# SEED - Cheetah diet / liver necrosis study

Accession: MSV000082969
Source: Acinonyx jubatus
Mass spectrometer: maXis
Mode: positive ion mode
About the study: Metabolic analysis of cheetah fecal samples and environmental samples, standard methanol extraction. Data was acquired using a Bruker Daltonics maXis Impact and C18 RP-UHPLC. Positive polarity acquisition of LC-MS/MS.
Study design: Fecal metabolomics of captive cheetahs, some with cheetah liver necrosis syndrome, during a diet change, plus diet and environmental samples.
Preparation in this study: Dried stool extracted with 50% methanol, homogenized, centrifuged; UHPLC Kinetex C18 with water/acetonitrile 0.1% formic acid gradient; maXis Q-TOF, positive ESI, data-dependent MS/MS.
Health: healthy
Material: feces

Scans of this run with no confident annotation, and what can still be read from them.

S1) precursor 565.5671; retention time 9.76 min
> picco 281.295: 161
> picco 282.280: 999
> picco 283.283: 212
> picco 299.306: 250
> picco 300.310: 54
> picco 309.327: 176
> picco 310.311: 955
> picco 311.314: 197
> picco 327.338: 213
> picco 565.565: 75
[M+H]+ of C36H72N2O2; probably N-[2-(hexadecanoylamino)ethyl]octadecanamide, CCCCCCCCCCCCCCCCCC(=O)NCCNC(=O)CCCCCCCCCCCCCCC or a near isomer. Class: Fatty Acyls. Estimated probability 0.73.
Peak assignments: 281.295: C18H37N2+; 282.280: C18H36NO+; 299.306: C18H39N2O+; 309.327: C20H41N2+; 310.311: C20H40NO+; 327.338: C20H43N2O+; 565.565: C36H73N2O2+ (precursor)
Structure candidates for C36H72N2O2 [M+H]+, most likely first: N-[2-(hexadecanoylamino)ethyl]octadecanamide, CCCCCCCCCCCCCCCCCC(=O)NCCNC(=O)CCCCCCCCCCCCCCC 0.73; other 0.27

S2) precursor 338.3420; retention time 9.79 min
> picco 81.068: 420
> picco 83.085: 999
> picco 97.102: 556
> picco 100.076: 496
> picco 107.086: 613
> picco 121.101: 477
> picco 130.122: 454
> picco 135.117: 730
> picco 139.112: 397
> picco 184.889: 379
A weak lead: FA 20:1 amide of dimethylamine, C22H43NO, [M+H]+. Estimated probability 0.62.
Peak assignments: 83.085: C6H11+; 97.102: C7H13+; 100.076: C5H10NO+; 107.086: C8H11+; 121.101: C9H13+; 130.122: C7H16NO+; 135.117: C10H15+; 139.112: C9H15O+

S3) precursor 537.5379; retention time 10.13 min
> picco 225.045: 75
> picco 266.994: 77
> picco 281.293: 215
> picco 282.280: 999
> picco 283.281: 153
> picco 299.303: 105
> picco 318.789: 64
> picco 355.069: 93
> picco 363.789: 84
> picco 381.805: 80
[M+H]+ of C34H68N2O2; a weak lead is N-[2-(hexadecanoylamino)ethyl]hexadecanamide, CCCCCCCCCCCCCCCC(=O)NCCNC(=O)CCCCCCCCCCCCCCC or something close to it. Class: Fatty Acyls. Estimated probability 0.62.
Peak assignments: 282.280: C18H36NO+
Structure candidates for C34H68N2O2 [M+H]+, most likely first: N-[2-(hexadecanoylamino)ethyl]hexadecanamide, CCCCCCCCCCCCCCCC(=O)NCCNC(=O)CCCCCCCCCCCCCCC 0.62; other 0.38

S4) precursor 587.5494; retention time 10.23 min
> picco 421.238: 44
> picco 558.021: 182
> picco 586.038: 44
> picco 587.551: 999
Reads as inorganic or metal-containing ion. This scan alone may not settle the call. Estimated probability 0.78.

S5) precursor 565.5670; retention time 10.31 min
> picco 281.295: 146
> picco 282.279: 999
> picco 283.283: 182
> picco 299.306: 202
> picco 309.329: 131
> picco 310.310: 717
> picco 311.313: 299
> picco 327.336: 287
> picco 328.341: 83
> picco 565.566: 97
[M+H]+ of C36H72N2O2; probably N-[2-(hexadecanoylamino)ethyl]octadecanamide, CCCCCCCCCCCCCCCCCC(=O)NCCNC(=O)CCCCCCCCCCCCCCC or a near isomer. Estimated probability 0.73.
Peak assignments: 281.295: C18H37N2+; 282.279: C18H36NO+; 299.306: C18H39N2O+; 310.310: C20H40NO+; 565.566: C36H73N2O2+ (precursor)
Structure candidates for C36H72N2O2 [M+H]+, most likely first: N-[2-(hexadecanoylamino)ethyl]octadecanamide, CCCCCCCCCCCCCCCCCC(=O)NCCNC(=O)CCCCCCCCCCCCCCC 0.73; other 0.27

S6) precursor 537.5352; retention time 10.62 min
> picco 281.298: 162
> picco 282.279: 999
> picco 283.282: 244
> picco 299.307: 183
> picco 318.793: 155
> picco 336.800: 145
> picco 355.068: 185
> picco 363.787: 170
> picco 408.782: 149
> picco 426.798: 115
[M+H]+ of C34H68N2O2; probably N-[2-(hexadecanoylamino)ethyl]hexadecanamide, CCCCCCCCCCCCCCCC(=O)NCCNC(=O)CCCCCCCCCCCCCCC or a near isomer. Much of the strong signal is not assigned to this ion.

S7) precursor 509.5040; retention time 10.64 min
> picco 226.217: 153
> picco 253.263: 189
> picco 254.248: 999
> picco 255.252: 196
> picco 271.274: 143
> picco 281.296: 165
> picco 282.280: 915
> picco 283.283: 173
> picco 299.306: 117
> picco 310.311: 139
[M+H]+ of C32H64N2O2; a weak lead is N-[2-(tetradecanoylamino)ethyl]hexadecanamide, CCCCCCCCCCCCCCCC(=O)NCCNC(=O)CCCCCCCCCCCCC or something close to it. Class: Fatty Acyls. Estimated probability 0.50.
Peak assignments: 226.217: C14H28NO+; 253.263: C16H33N2+; 254.248: C16H32NO+; 271.274: C16H35N2O+; 281.296: C18H37N2+; 282.280: C18H36NO+; 299.306: C18H39N2O+; 310.311: C20H40NO+
Structure candidates for C32H64N2O2 [M+H]+, most likely first: N-[2-(tetradecanoylamino)ethyl]hexadecanamide, CCCCCCCCCCCCCCCC(=O)NCCNC(=O)CCCCCCCCCCCCC 0.50; other 0.50

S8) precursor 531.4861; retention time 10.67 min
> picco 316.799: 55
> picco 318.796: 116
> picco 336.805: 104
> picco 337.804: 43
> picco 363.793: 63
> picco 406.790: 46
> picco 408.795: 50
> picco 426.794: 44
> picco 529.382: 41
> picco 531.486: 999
Ion formula C32H64N2NaO2+; adduct and structure open. This ion alone may not settle the call.
